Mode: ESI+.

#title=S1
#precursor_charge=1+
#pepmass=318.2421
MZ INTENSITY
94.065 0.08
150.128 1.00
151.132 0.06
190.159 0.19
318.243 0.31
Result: Ion C20H32NO2+, likely [M+H]+ of C20H31NO2; structure open. (p = 0.86). Retention time: 6.8 min.
Peak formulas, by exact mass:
  94.065: C6H8N+
  150.128: C10H16N+
  190.159: C13H20N+
  318.243: precursor

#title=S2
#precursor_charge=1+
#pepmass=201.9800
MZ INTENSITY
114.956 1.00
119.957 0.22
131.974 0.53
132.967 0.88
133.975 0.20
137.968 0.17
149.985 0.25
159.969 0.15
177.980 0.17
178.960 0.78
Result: Reads as inorganic or metal-containing ion. (p = 0.80). Retention time: 11.9 min.

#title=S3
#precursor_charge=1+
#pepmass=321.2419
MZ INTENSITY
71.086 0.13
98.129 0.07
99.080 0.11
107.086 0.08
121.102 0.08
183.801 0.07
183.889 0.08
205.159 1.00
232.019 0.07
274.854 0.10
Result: Ion formula probably C20H33O3+. A better scan would help confirm this. (p = 0.89). Retention time: 6.7 min.
Peak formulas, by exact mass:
  71.086: C5H11+
  99.080: C6H11O+
  107.086: C8H11+
  121.102: C9H13+
  205.159: C14H21O+

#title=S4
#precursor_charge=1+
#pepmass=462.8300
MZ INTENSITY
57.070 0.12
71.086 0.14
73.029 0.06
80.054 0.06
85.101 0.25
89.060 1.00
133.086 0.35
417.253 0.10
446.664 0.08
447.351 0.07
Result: By mass alone: 133.086 C6H13O3+, 89.060 C4H9O2+, 85.101 C6H13+, 71.086 C5H11+, 57.070 C4H9+. Possible markers: 133.086 (polyethylene glycol unit), 89.060 (polyethylene glycol unit). No confident formula. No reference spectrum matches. Retention time: 6.0 min.

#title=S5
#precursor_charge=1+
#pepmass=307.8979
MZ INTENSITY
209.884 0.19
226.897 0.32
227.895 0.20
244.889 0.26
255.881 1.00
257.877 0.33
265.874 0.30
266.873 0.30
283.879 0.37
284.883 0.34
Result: Reads as inorganic or metal-containing ion. (p = 0.80). Retention time: 12.3 min.

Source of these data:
Organism: Homo sapiens
Acquired on: Q Exactive
Preparation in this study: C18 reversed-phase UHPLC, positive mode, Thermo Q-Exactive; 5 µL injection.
Run details: time: 16:00; method: C18 reversed-phase, positive mode, Q Exactive
Data set: SEED - - part 1 Jan 2018
